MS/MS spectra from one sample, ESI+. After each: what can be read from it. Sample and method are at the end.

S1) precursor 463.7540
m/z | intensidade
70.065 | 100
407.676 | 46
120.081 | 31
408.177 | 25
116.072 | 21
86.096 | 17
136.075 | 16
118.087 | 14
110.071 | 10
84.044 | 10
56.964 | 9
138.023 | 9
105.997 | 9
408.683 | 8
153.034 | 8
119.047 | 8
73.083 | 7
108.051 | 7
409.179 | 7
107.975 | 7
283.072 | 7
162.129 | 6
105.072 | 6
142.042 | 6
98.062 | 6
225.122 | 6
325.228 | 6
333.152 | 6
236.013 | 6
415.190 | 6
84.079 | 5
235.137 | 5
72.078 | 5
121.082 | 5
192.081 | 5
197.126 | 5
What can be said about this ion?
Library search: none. Formula: undetermined. Small ions: 162.129 C11H16N+, 120.081 C8H10N+, 110.071 C5H8N3+, 84.044 C4H6NO+, 70.065 C4H8N+. RT = 10.0 min

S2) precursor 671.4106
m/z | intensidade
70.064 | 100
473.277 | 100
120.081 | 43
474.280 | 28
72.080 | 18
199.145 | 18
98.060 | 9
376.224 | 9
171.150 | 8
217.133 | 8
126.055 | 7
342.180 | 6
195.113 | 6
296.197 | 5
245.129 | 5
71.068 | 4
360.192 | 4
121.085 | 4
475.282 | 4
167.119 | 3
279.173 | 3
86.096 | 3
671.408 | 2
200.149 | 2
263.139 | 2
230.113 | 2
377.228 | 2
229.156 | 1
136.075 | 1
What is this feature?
Tentatively CC(C)CC(NC(=O)C(Cc1ccccc1)NC(=O)C1CCCN1C(=O)C1CCCN1C(=O)C(NC(=O)C(N)C(C)C)C(C)C)C(=O)O or a related isomer (C35H54N6O7, [M+H]+). (p = 0.59). RT = 10.0 min.
Possible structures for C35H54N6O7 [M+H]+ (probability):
- 59% CC(C)CC(NC(=O)C(Cc1ccccc1)NC(=O)C1CCCN1C(=O)C1CCCN1C(=O)C(NC(=O)C(N)C(C)C)C(C)C)C(=O)O
- 4% CCC(C)C(NC(=O)C(Cc1ccccc1)NC(=O)C1CCCN1C(=O)C1CCCN1C(=O)C(NC(=O)C(N)C(C)C)C(C)C)C(=O)O (in silico)
- 37% none of these
Fragment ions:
- 70.064 C4H8N+
- 72.080 C4H10N+
- 98.060 C5H8NO+
- 120.081 C8H10N+
- 126.055 C6H8NO2+
- 171.150 C9H19N2O+
- 195.113 C10H15N2O2+
- 199.145 C10H19N2O2+
- 217.133 C13H17N2O+
- 245.129 C14H17N2O2+
- 296.197 C15H26N3O3+
- 376.224 C20H30N3O4+
- 473.277 C25H37N4O5+ loss of C10H18N2O2
- 671.408 precursor

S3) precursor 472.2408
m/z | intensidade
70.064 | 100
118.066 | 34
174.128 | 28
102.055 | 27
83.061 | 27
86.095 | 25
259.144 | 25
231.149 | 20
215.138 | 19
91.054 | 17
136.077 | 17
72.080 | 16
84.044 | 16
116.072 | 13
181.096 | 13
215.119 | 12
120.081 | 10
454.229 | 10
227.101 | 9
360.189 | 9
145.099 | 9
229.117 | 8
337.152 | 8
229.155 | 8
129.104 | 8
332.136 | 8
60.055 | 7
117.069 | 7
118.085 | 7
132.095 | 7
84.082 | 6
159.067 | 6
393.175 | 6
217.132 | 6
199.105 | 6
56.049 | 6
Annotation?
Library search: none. Formula: undetermined. Small ions: 174.128 C12H16N+, 159.067 C8H7N4+, 120.081 C8H10N+, 118.066 C8H8N+, 102.055 C4H8NO2+, 91.054 C7H7+, 83.061 C4H7N2+, 56.049 C3H6N+. RT = 10.1 min

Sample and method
Source: Pseudomonas aeruginosa
Acquired on: timsTOF Pro
Method: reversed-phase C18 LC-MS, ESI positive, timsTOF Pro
Medium: LB medium
Time: grown to OD600 about 2
Strain: isolate F2224
Extract: methanol
Material: bacterial cell pellet
Project: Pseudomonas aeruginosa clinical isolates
Keywords: Pseudomonas aeruginosa
